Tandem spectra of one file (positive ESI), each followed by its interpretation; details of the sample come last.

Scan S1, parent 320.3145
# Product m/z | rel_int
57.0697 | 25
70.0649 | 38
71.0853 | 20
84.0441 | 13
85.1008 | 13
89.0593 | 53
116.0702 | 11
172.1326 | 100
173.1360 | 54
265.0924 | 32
Tentative composition C18H42NO3+. Retention time: 10.5 min.

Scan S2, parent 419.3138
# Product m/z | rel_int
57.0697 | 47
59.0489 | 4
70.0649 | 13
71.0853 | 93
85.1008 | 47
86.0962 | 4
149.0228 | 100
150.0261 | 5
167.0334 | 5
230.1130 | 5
Small ions: 85.1008 C6H13+, 71.0853 C5H11+, 70.0649 C4H8N+, 57.0697 C4H9+. No formula scored well. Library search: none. Retention time: 10.6 min.

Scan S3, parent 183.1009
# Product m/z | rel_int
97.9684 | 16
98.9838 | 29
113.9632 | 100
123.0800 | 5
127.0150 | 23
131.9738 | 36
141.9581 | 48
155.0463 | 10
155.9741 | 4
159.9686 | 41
Tentative composition C10H15O3+. This spectrum alone may not be enough to confirm it. Some main peaks are unassigned, so the spectrum may be mixed. Retention time: 10.6 min.

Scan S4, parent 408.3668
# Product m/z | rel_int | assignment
70.0648 | 42 | 
71.0853 | 29 | C5H11+
74.0961 | 58 | 
86.0960 | 29 | 
89.0594 | 100 | 
101.0593 | 81 | C5H9O2+
120.0803 | 38 | 
133.0854 | 54 | 
195.1217 | 46 | C8H19O5+
219.1332 | 42 | 
Tentative composition C22H50NO5+. Retention time: 10.6 min.

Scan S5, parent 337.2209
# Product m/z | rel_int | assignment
57.0697 | 14 | C4H9+
59.0489 | 40 | C3H7O+
71.0853 | 11 | C5H11+
85.1008 | 9 | C6H13+
87.0437 | 100 | C4H7O2+
89.0593 | 51 | C4H9O2+
101.0593 | 18 | C5H9O2+
117.0907 | 5 | C6H13O2+
133.0854 | 13 | C6H13O3+
151.0959 | 29 | C6H15O4+
Likely formula C16H32O7 ([M+H]+, ion C16H33O7+). Retention time: 10.6 min.

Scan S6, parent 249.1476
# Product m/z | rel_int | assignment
59.0490 | 96 | C3H7O+
101.0593 | 33 | C5H9O2+
115.0750 | 48 | C6H11O2+
144.9940 | 28 | 
161.0957 | 81 | C11H13O+
193.1219 | 39 | C12H17O2+
221.0466 | 100 | 
226.9222 | 66 | 
231.1375 | 33 | C15H19O2+
249.1479 | 56 | C15H21O3+ precursor
Likely formula C15H20O3 ([M+H]+, ion C15H21O3+). Retention time: 10.6 min.

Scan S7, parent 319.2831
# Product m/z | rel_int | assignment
57.0697 | 27 | C4H9+
71.0853 | 21 | C5H11+
85.1009 | 14 | C6H13+
89.0594 | 73 | 
120.0804 | 7 | 
133.0856 | 11 | 
151.0960 | 15 | C6H15O4+
160.1118 | 6 | 
172.1327 | 100 | 
173.1363 | 7 | 
The ion is C18H39O4+. Likely class: Organooxygen compounds. Retention time: 10.6 min.

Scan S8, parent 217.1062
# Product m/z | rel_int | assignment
57.0697 | 18 | C4H9+
89.0594 | 21 | C4H9O2+
90.0546 | 19 | 
111.0437 | 54 | C6H7O2+
129.0541 | 16 | C6H9O3+
155.0698 | 85 | C8H11O3+
170.1534 | 59 | 
173.0803 | 100 | C8H13O4+
199.1476 | 45 | 
217.1063 | 86 | C10H17O5+ precursor
Tentative composition C10H17O5+. Retention time: 10.6 min.

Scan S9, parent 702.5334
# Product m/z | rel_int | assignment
87.0437 | 8 | C4H7O2+
89.0594 | 15 | C4H9O2+
99.0802 | 15 | C6H11O+
101.0957 | 7 | C6H13O+
115.0750 | 16 | C6H11O2+
117.0906 | 100 | C6H13O2+
133.0856 | 9 | C6H13O3+
175.1324 | 24 | C9H19O3+
215.1384 | 10 | 
229.1540 | 9 | 
Likely formula C35H72O12 ([M+NH4]+, ion C35H76NO12+). Likely class: Organooxygen compounds. Retention time: 10.7 min.

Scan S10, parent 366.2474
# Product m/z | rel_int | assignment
57.0333 | 9 | C3H5O+
59.0490 | 88 | C3H7O+
70.0650 | 4 | 
73.0282 | 16 | C3H5O2+
74.0962 | 5 | 
87.0438 | 22 | C4H7O2+
101.0594 | 100 | C5H9O2+
117.0906 | 23 | C6H13O2+
283.1099 | 5 | 
345.1094 | 6 | 
Likely formula C17H32O7 ([M+NH4]+, ion C17H36NO7+). Retention time: 10.7 min.

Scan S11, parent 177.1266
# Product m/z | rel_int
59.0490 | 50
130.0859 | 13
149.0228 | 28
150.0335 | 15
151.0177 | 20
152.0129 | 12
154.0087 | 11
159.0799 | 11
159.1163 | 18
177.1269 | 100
Likely formula C12H16O ([M+H]+, ion C12H17O+). Retention time: 10.7 min.

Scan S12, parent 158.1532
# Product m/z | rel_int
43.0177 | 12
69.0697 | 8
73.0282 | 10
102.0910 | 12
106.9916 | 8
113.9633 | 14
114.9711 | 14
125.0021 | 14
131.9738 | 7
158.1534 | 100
Likely formula C9H19NO ([M+H]+, ion C9H20NO+). Retention time: 10.7 min.

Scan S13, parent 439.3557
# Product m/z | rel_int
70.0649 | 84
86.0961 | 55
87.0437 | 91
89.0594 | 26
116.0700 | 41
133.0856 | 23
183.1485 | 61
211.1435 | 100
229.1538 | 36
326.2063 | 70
Small ions: 133.0856 C6H13O3+, 116.0700 C5H10NO2+, 89.0594 C4H9O2+, 87.0437 C4H7O2+, 86.0961 C5H12N+, 70.0649 C4H8N+. No formula scored well. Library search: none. Retention time: 10.7 min.

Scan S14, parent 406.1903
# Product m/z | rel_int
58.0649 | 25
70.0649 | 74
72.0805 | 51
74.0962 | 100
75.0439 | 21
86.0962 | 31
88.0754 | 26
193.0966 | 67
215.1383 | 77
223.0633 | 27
Small ions: 88.0754 C4H10NO+, 86.0962 C5H12N+, 75.0439 C3H7O2+, 74.0962 C4H12N+, 72.0805 C4H10N+, 70.0649 C4H8N+, 58.0649 C3H8N+. No formula scored well. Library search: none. Retention time: 10.7 min.

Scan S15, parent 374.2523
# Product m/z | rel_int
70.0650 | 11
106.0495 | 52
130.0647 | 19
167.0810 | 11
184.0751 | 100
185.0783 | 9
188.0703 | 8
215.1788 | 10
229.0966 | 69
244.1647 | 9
Small ions: 167.0810 C8H11N2O2+, 130.0647 C9H8N+, 106.0495 C3H8NO3+, 70.0650 C4H8N+. No formula scored well. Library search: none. Retention time: 10.8 min.

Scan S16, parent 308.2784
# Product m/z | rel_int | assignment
57.0697 | 16 | C4H9+
59.0490 | 100 | C3H7O+
71.0853 | 18 | C5H11+
73.0281 | 19 | C3H5O2+
85.1008 | 14 | C6H13+
89.0594 | 61 | 
101.0594 | 21 | C5H9O2+
117.0906 | 18 | C6H13O2+
133.0855 | 18 | 
151.0960 | 36 | C6H15O4+
[M+NH4]+ of C16H34O4; a weak lead is 2-[2-(2-decoxyethoxy)ethoxy]ethanol, CCCCCCCCCCOCCOCCOCCO or something close to it. Likely class: Organooxygen compounds. Retention time: 10.8 min.
Ranked candidates for C16H34O4 [M+NH4]+: 2-[2-(2-decoxyethoxy)ethoxy]ethanol, CCCCCCCCCCOCCOCCOCCO 0.14; none of these 0.86

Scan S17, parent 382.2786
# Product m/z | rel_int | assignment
59.0490 | 19 | C3H7O+
70.0649 | 4 | 
87.0437 | 100 | C4H7O2+
89.0593 | 5 | C4H9O2+
101.0593 | 9 | C5H9O2+
115.0750 | 4 | 
117.0905 | 4 | 
171.1375 | 5 | C10H19O2+
Likely formula C18H36O7 ([M+NH4]+, ion C18H40NO7+). Retention time: 10.8 min.

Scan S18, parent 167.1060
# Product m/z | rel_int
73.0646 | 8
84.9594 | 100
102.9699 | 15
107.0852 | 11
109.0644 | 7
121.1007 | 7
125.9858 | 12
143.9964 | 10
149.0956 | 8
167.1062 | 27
Likely formula C10H14O2 ([M+H]+, ion C10H15O2+). Some main peaks are unassigned, so the spectrum may be mixed. Retention time: 10.8 min.

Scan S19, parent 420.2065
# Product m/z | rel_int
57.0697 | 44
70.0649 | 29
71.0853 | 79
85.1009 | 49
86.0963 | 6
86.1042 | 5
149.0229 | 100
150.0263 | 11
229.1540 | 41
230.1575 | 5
Small ions: 86.0963 C5H12N+, 85.1009 C6H13+, 71.0853 C5H11+, 70.0649 C4H8N+, 57.0697 C4H9+. No formula scored well. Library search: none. Retention time: 10.8 min.

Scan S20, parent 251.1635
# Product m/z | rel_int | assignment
59.0490 | 33 | C3H7O+
71.0488 | 10 | C4H7O+
73.0645 | 100 | C4H9O+
81.0696 | 10 | C6H9+
121.1009 | 8 | C9H13+
131.1063 | 26 | C7H15O2+
195.1120 | 19 | 
207.1580 | 9 | 
217.1582 | 12 | 
235.1689 | 14 | 
Likely formula C15H22O3 ([M+H]+, ion C15H23O3+). Retention time: 10.9 min.

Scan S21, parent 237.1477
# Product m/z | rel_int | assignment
59.0489 | 24 | C3H7O+
73.0281 | 53 | C3H5O2+
87.0437 | 16 | C4H7O2+
89.0594 | 100 | 
109.1008 | 11 | C8H13+
133.0855 | 53 | 
195.1221 | 61 | 
198.0206 | 39 | 
216.0311 | 41 | 
221.1528 | 13 | 
Likely formula C14H20O3 ([M+H]+, ion C14H21O3+). Retention time: 10.9 min.

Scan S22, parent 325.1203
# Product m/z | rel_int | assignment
56.0493 | 6 | C3H6N+
59.0489 | 10 | C3H7O+
73.0282 | 6 | C3H5O2+
87.0437 | 17 | C4H7O2+
101.0594 | 5 | C5H9O2+
104.0524 | 47 | C4H10NS+
115.0750 | 6 | C6H11O2+
120.0803 | 100 | C8H10N+
121.0837 | 5 | 
166.0857 | 79 | C9H12NO2+
[M+H]+ of C15H20N2O4S; probably N-formylmethionylphenylalanine, CSCCC(NC=O)C(=O)NC(Cc1ccccc1)C(=O)O or a near isomer. Likely class: Carboxylic acids and derivatives. Retention time: 10.9 min.
Ranked candidates for C15H20N2O4S [M+H]+: N-formylmethionylphenylalanine, CSCCC(NC=O)C(=O)NC(Cc1ccccc1)C(=O)O 0.73; none of these 0.27

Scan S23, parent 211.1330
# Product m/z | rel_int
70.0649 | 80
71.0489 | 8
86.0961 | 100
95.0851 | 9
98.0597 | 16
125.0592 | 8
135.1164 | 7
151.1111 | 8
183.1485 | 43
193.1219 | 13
Mass differences fit H2O to 193.1219. Small ions: 151.1111 C10H15O+, 135.1164 C10H15+, 125.0592 C7H9O2+, 95.0851 C7H11+, 86.0961 C5H12N+, 71.0489 C4H7O+. No formula scored well. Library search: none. Retention time: 10.9 min.

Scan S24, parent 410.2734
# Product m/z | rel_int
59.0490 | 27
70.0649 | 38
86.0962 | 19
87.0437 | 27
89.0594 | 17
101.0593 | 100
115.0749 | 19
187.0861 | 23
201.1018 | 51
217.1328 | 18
Small ions: 115.0749 C6H11O2+, 101.0593 C5H9O2+, 89.0594 C4H9O2+, 87.0437 C4H7O2+, 86.0962 C5H12N+, 70.0649 C4H8N+, 59.0490 C3H7O+. No formula scored well. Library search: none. Retention time: 11.0 min.

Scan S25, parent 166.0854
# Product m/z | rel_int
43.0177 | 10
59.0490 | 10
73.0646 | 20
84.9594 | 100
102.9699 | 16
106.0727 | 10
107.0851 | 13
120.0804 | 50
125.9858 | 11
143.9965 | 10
Tentative composition C9H12NO2+. Possibly formed in the source. Some main peaks are unassigned, so the spectrum may be mixed. Retention time: 11.0 min.

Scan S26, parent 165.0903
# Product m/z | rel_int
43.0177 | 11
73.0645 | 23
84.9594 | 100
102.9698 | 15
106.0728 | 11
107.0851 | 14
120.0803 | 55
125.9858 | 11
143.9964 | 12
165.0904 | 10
Small ions: 120.0803 C8H10N+, 107.0851 C8H11+, 73.0645 C4H9O+, 43.0177 C2H3O+. No formula scored well. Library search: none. Retention time: 11.0 min.

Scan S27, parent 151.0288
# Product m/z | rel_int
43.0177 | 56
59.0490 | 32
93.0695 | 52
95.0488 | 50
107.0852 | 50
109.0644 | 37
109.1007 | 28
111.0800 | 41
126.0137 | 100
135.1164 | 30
No formula scored well. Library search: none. Retention time: 11.0 min.

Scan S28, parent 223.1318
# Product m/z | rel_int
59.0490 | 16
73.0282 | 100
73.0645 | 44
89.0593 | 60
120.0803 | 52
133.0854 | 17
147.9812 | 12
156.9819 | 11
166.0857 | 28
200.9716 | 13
Small ions: 166.0857 C9H12NO2+, 133.0854 C6H13O3+, 89.0593 C4H9O2+, 73.0645 C4H9O+, 73.0282 C3H5O2+, 59.0490 C3H7O+. No formula scored well. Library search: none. Retention time: 11.0 min.

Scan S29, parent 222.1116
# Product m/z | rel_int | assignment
57.0697 | 17 | C4H9+
59.0490 | 18 | C3H7O+
73.0281 | 79 | C3H5O2+
87.0437 | 15 | C4H7O2+
89.0594 | 51 | 
120.0803 | 100 | C8H10N+
133.0854 | 14 | 
144.9816 | 13 | 
166.0857 | 68 | C9H12NO2+
207.0315 | 12 | 
[M+H]+ of C12H15NO3; probably 3-phenyl-2-(propanoylamino)propanoic acid, CCC(=O)NC(Cc1ccccc1)C(=O)O or a near isomer. Likely class: Carboxylic acids and derivatives. Retention time: 11.0 min.
Ranked candidates for C12H15NO3 [M+H]+: 3-phenyl-2-(propanoylamino)propanoic acid, CCC(=O)NC(Cc1ccccc1)C(=O)O 0.16; none of these 0.84

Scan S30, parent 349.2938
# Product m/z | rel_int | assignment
57.0697 | 18 | C4H9+
59.0489 | 10 | C3H7O+
71.0853 | 17 | C5H11+
85.1009 | 14 | C6H13+
87.0438 | 23 | C4H7O2+
89.0594 | 31 | 
101.0594 | 100 | C5H9O2+
133.0854 | 10 | 
151.0960 | 24 | C6H15O4+
227.2000 | 61 | 
[M+H]+ of C19H40O5; a weak lead is 2-[2-[2-(2-undecoxyethoxy)ethoxy]ethoxy]ethanol, CCCCCCCCCCCOCCOCCOCCOCCO or something close to it. Likely class: Organooxygen compounds. Retention time: 11.1 min.
Ranked candidates for C19H40O5 [M+H]+: 2-[2-[2-(2-undecoxyethoxy)ethoxy]ethoxy]ethanol, CCCCCCCCCCCOCCOCCOCCOCCO 0.40; 2-[2-[2-[2-(3-methyldecoxy)ethoxy]ethoxy]ethoxy]ethanol, CCCCCCCC(C)CCOCCOCCOCCOCCO 0.04; 2-[2-[2-[2-(2-methyldecoxy)ethoxy]ethoxy]ethoxy]ethanol, CCCCCCCCC(C)COCCOCCOCCOCCO 0.04; none of these 0.52

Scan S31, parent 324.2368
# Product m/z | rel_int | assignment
59.0490 | 19 | C3H7O+
73.0282 | 14 | C3H5O2+
74.0961 | 8 | 
87.0437 | 32 | C4H7O2+
101.0593 | 12 | C5H9O2+
104.0525 | 46 | 
115.0750 | 14 | C6H11O2+
120.0803 | 100 | 
166.0857 | 82 | C9H12NO2+
307.1103 | 8 | 
The ion is C15H34NO6+. A better scan would help confirm this. Retention time: 11.1 min.

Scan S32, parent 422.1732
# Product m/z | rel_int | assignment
57.0697 | 5 | C4H9+
70.0649 | 100 | C4H8N+
71.0853 | 5 | C5H11+
86.0962 | 4 | C5H12N+
87.0438 | 5 | C4H7O2+
89.0593 | 8 | 
104.0525 | 6 | C4H10NS+
195.1220 | 5 | C8H19O5+
227.2001 | 10 | 
263.1382 | 51 | C14H19N2O3+
Likely formula C20H27N3O5S ([M+H]+, ion C20H28N3O5S+). Retention time: 11.1 min.
Ranked candidates for C20H27N3O5S [M+H]+: CSCCC(NC=O)C(=O)N1CCCC1C(=O)NC(Cc1ccccc1)C(=O)O (in silico) 0.11; CSCCC(NC=O)C(=O)NC(Cc1ccccc1)C(=O)N1CCCC1C(=O)O (in silico) 0.04; none of these 0.85

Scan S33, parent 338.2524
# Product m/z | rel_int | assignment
57.0697 | 8 | C4H9+
59.0489 | 44 | C3H7O+
70.0649 | 9 | 
87.0437 | 100 | C4H7O2+
88.0471 | 11 | 
89.0594 | 16 | C4H9O2+
101.0593 | 57 | C5H9O2+
120.0804 | 10 | 
150.0581 | 9 | 
171.1375 | 14 | C10H19O2+
Likely formula C16H32O6 ([M+NH4]+, ion C16H36NO6+). Retention time: 11.1 min.

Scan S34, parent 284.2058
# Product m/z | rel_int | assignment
57.0697 | 35 | C4H9+
73.0281 | 42 | C3H5O2+
89.0594 | 100 | C4H9O2+
109.1008 | 22 | C8H13+
125.0958 | 23 | C8H13O+
133.0855 | 63 | C6H13O3+
207.1377 | 22 | 
239.1482 | 54 | C10H23O6+
261.0419 | 25 | 
262.0726 | 42 | 
Tentative composition C12H30NO6+. This spectrum alone may not be enough to confirm it. Retention time: 11.1 min.
Ranked candidates for C12H26O6 [M+NH4]+: 3,6,9,12,15-Pentaoxaheptadecan-1-ol, CCOCCOCCOCCOCCOCCO 0.34; none of these 0.66

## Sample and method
Species: Archangium primigenium
MS platform: Orbitrap Fusion
Method: Orbitrap Fusion
Data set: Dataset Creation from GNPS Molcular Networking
